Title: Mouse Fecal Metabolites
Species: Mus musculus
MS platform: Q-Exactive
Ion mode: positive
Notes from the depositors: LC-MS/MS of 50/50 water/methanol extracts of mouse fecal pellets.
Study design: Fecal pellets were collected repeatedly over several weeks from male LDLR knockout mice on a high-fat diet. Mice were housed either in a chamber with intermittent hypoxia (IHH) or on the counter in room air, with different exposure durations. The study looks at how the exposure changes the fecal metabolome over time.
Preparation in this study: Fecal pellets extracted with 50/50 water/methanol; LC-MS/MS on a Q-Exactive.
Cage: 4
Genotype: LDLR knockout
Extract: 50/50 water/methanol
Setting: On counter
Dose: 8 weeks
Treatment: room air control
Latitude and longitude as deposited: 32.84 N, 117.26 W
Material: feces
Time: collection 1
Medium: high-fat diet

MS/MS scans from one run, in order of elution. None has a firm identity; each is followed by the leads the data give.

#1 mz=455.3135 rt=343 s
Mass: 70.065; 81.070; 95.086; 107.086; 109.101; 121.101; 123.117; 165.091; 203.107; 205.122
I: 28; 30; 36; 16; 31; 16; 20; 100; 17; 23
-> Low-mass fragments fit 123.117 C9H15+, 109.101 C8H13+, 107.086 C8H11+, 95.086 C7H11+, 81.070 C6H9+, 70.065 C4H8N+. Often a marker: 70.065 (proline immonium); isomers are possible. No formula scored well. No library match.

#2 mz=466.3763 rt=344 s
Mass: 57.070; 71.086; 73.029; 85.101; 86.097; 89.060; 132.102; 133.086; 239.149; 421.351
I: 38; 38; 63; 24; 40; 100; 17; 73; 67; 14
assignment: C4H9+; C5H11+; C3H5O2+; C6H13+; -; -; -; -; C10H23O6+; C23H49O6+ (loss of CH3NO)
-> Tentative composition C24H52NO7+. This scan alone may not settle the call. (p = 0.80)

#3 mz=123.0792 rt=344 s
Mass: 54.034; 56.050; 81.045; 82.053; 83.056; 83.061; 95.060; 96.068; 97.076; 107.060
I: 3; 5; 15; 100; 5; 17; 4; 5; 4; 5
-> Low-mass fragments fit 83.061 C4H7N2+, 81.045 C4H5N2+. No formula scored well. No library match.

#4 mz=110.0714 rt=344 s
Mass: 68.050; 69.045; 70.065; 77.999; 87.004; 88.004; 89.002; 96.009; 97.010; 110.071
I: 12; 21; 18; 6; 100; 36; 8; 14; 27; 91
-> The ion is C5H8N3+. This scan alone may not settle the call. Much of the strong signal is not assigned to this ion.

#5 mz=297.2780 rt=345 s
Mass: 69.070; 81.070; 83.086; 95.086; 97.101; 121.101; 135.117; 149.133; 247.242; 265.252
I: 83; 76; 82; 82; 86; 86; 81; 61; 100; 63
assignment: C5H9+; C6H9+; C6H11+; C7H11+; C7H13+; -; C10H15+; C11H17+; C18H31+ (loss of CH6O2); C18H33O+ (loss of CH4O)
-> Likely formula C19H36O2 ([M+H]+, ion C19H37O2+). Class: Fatty Acyls. (p = 0.82)

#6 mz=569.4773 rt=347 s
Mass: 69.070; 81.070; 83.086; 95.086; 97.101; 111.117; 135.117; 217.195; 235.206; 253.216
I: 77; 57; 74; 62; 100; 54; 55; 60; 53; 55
assignment: C5H9+; C6H9+; C6H11+; C7H11+; C7H13+; C8H15+; C10H15+; C16H25+; C16H27O+; C16H29O2+
-> Likely formula C34H64O6 ([M+H]+, ion C34H65O6+). (p = 0.85)

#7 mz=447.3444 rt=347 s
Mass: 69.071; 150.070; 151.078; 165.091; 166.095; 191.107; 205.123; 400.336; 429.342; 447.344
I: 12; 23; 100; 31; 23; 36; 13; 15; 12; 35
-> Tentative composition C28H47O4+. This scan alone may not settle the call.

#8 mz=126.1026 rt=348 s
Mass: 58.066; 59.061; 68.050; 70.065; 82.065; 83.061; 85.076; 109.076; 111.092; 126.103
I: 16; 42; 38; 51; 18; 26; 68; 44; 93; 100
assignment: C3H8N+ (loss of C3H4N2); C2H7N2+ (loss of C4H5N); C4H6N+ (loss of C2H6N2); C4H8N+ (loss of C2H4N2); C5H8N+ (loss of CH4N2); C4H7N2+ (loss of C2H5N); C4H9N2+ (loss of C2H3N); C6H9N2+ (loss of NH3); -; C6H12N3+ precursor
-> The ion is C6H12N3+. (p = 1.00)
